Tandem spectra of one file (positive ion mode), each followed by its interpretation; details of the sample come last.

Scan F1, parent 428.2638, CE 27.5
main peaks (> 25 %): 260.1493 [C12H22NO5+] 428.2645 [C22H38NO7+ precursor] 212.1644 [C12H22NO2+] 198.1489 [C11H20NO2+]
other peaks (≤ 25 %): 271.0600 214.1438 [C11H20NO3+] 86.0606 [C4H8NO+] 142.0864 [C7H12NO2+] 184.1333 [C10H18NO2+] 67.0550 [C5H7+] 81.0342 [C5H5O+] 163.1115 [C11H15O+] 86.0970 [C5H12N+] 81.0705 [C6H9+] 196.1332 [C11H18NO2+] 69.0706 [C5H9+] 95.0497 [C6H7O+] 93.0704 [C7H9+] 79.0550 [C6H7+] 91.0547 [C7H7+] 244.1544 [C12H22NO4+] 85.0291 [C4H5O2+]
Result: Ion formula probably C22H38NO7+. (p = 0.59).

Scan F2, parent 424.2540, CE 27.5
main peaks (> 25 %): 201.1486 [C11H21O3+] 183.1381 [C11H19O2+] 147.1169 [C11H15+] 123.1171 [C9H15+] 85.0290 [C4H5O2+]
other peaks (≤ 25 %): 81.0706 [C6H9+] 165.1275 [C11H17O+] 69.0706 [C5H9+] 121.1015 [C9H13+] 95.0861 [C7H11+] 105.0704 [C8H9+] 107.0859 [C8H11+] 127.0755 [C7H11O2+] 83.0861 [C6H11+] 119.0858 [C9H11+] 55.0550 [C4H7+] 123.0809 [C8H11O+] 155.1429 [C10H19O+] 85.0654 [C5H9O+] 99.0444 [C5H7O2+] 93.0704 [C7H9+] 67.0549 [C5H7+]
Result: Ion C19H38NO9+, likely [M+NH4]+ of C19H34O9; structure open. (p = 0.80).

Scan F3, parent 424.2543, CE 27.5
main peaks (> 25 %): 201.1486 [C11H21O3+] 183.1380 [C11H19O2+] 147.1169 [C11H15+] 81.0706 [C6H9+] 123.1172 [C9H15+]
other peaks (≤ 25 %): 165.1275 [C11H17O+] 85.0290 [C4H5O2+] 69.0707 [C5H9+] 121.1014 [C9H13+] 107.0858 [C8H11+] 105.0703 [C8H9+] 95.0861 [C7H11+] 55.0549 [C4H7+] 127.0758 [C7H11O2+] 101.0240 [C4H5O3+] 119.0858 [C9H11+] 85.0652 [C5H9O+] 67.0548 [C5H7+] 71.0861 [C5H11+] 93.0703 [C7H9+] 99.0444 [C5H7O2+] 155.1428 [C10H19O+]
Result: Ion C19H38NO9+, likely [M+NH4]+ of C19H34O9; structure open. (p = 0.80).

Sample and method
Species named by the depositors: Causonis japonica
MS platform: Q Exactive
Data set: Reference metabolome of Causonis japonica, several tissues, redundant spectra removed
